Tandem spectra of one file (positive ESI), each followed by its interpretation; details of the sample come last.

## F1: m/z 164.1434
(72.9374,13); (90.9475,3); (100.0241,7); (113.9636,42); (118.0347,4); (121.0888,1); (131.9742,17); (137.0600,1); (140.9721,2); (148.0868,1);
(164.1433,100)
Likely inorganic or metal-containing ion. A better scan would help confirm this. Confidence 0.78. Eluted at 6.2 min.

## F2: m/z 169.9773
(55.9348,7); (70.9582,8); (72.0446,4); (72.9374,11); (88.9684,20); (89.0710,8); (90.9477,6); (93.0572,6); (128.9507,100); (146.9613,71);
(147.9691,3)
Likely inorganic or metal-containing ion. Confidence 0.80. Eluted at 6.2 min.

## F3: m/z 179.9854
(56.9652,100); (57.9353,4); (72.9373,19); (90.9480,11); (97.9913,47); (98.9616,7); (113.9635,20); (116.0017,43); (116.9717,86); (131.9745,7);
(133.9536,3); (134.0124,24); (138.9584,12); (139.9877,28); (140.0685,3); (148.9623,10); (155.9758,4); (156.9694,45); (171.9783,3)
Likely inorganic or metal-containing ion. Confidence 0.80. Eluted at 6.2 min.

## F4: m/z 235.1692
(57.0704,30) (C4H9+ loss of C11H14O2); (82.8828,4); (87.8680,4); (179.1065,28) (C11H15O2+ loss of C4H8); (235.1689,100) (precursor)
Likely formula C15H22O2 ([M+H]+, ion C15H23O2+). Confidence 0.85. Eluted at 6.3 min.
Possible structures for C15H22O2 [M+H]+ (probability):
- 3,5-Ditert-butyl-4-hydroxybenzaldehyde, CC(C)(C)c1cc(C=O)cc(C(C)(C)C)c1O 44%
- 3,5-Di-tert-butylsalicylaldehyde, CC(C)(C)c1cc(C=O)c(O)c(C(C)(C)C)c1 10%
- other 46%

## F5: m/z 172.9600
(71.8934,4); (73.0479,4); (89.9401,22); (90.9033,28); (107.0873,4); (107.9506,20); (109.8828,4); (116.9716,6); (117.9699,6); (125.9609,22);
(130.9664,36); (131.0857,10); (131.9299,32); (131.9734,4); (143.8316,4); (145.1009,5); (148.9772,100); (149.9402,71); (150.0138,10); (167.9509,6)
Likely inorganic or metal-containing ion. Confidence 0.80. Eluted at 6.3 min.

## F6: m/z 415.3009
(54.0060,1); (64.9780,2); (69.0698,2) (C5H9+); (95.0857,2) (C7H11+); (107.0857,2) (C8H11+); (115.0366,41) (C3H8NaO3+); (212.0173,2); (347.7947,2); (397.3102,9); (415.3027,100) (precursor)
Ion formula probably C21H44NaO6+. A better scan would help confirm this. Confidence 0.84. Eluted at 6.4 min.

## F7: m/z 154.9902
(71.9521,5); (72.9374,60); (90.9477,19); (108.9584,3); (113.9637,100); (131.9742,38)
Likely inorganic or metal-containing ion. Confidence 0.80. Eluted at 6.4 min.

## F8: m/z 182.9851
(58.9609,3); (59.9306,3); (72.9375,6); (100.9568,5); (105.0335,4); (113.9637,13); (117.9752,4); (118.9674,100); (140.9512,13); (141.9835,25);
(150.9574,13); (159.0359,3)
Likely inorganic or metal-containing ion. Confidence 0.80. Eluted at 6.4 min.

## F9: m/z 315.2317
(81.0700,46) (C6H9+); (91.0544,8) (C7H7+); (93.0702,10) (C7H9+); (95.0854,10) (C7H11+); (105.0444,7); (107.0858,35) (C8H11+); (147.1172,12) (C11H15+ loss of C10H16O2); (155.0780,6); (161.1334,8) (C12H17+ loss of C9H14O2); (179.8788,7);
(279.2097,7) (C21H27+ loss of 2 H2O); (315.2319,100) (precursor)
Likely formula C21H30O2 ([M+H]+, ion C21H31O2+). Confidence 0.80. Eluted at 6.4 min.
Possible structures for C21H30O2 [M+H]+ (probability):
- CC12CCC=CC1=CCC1C2CCC2(C)C(C(=O)CO)CCC12 8%
- CC12CCCC=C1CCC1C2CCC2(C)C(=CC(=O)O)CCC12 6%
- progesterone, CC(=O)C1CCC2C3CCC4=CC(=O)CCC4(C)C3CCC12C 5%
- C=C1C=C2CCC3C(CCC4(C)C(C(=O)O)CCC34)C2(C)CC1 3%
- other 78%

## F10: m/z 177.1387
(81.0700,7) (C6H9+ loss of C5H8N2); (86.0269,5); (88.0216,6); (91.0542,6) (C7H7+ loss of C4H10N2); (93.0699,8) (C7H9+ loss of C4H8N2); (95.0855,9) (C7H11+ loss of C4H6N2); (105.1264,5); (107.0857,6) (C8H11+ loss of C3H6N2); (119.0491,23); (121.1012,25) (C9H13+ loss of C2H4N2);
(134.0965,60) (C9H12N+ loss of C2H5N); (135.1157,5); (153.9374,5); (177.1382,100) (precursor)
Likely formula C11H16N2 ([M+H]+, ion C11H17N2+). Confidence 0.89. Eluted at 6.4 min.
Possible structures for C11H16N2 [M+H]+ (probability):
- 1-(3-Methylphenyl)piperazine, Cc1cccc(N2CCNCC2)c1 10%
- 1-(4-methylphenyl)piperazine, Cc1ccc(N2CCNCC2)cc1 6%
- Ortho-Methylphenylpiperazine, Cc1ccccc1N1CCNCC1 4%
- other 80%

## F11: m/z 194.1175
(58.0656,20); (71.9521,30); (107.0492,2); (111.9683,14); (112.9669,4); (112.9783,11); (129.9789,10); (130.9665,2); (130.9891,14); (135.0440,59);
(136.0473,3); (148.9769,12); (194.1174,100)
Likely formula C11H16NO2 ([M]+, ion C11H16NO2+). Eluted at 6.5 min.

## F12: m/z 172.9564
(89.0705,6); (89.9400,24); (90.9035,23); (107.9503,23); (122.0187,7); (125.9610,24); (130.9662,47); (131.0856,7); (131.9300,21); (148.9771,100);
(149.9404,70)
Likely inorganic or metal-containing ion. Confidence 0.80. Eluted at 6.5 min.

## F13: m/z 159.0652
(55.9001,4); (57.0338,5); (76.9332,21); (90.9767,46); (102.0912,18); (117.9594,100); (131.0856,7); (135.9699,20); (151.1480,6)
Likely inorganic or metal-containing ion. Confidence 0.80. Eluted at 6.5 min.

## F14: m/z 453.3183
(52.9136,4); (65.0529,4); (66.9618,4); (75.9955,5); (101.9100,5); (115.0364,43) (C3H8NaO3+); (440.1631,5); (453.3193,100) (precursor)
Likely formula C24H46O6 ([M+Na]+, ion C24H46NaO6+). A better scan would help confirm this. Confidence 0.92. Eluted at 6.5 min.

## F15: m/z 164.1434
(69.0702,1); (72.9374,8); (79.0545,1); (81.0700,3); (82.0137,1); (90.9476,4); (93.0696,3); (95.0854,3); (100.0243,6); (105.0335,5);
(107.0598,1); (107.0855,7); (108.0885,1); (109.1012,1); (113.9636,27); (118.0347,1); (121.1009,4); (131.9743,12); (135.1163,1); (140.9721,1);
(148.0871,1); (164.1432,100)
Likely inorganic or metal-containing ion. A better scan would help confirm this. Confidence 0.78. Eluted at 6.6 min.

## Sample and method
Species: Rattus
Instrument: Q Exactive
Preparation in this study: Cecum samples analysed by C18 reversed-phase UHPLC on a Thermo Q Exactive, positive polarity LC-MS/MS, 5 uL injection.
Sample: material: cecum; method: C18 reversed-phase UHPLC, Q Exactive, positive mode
Title: SEED - Rat Cecum
Accession: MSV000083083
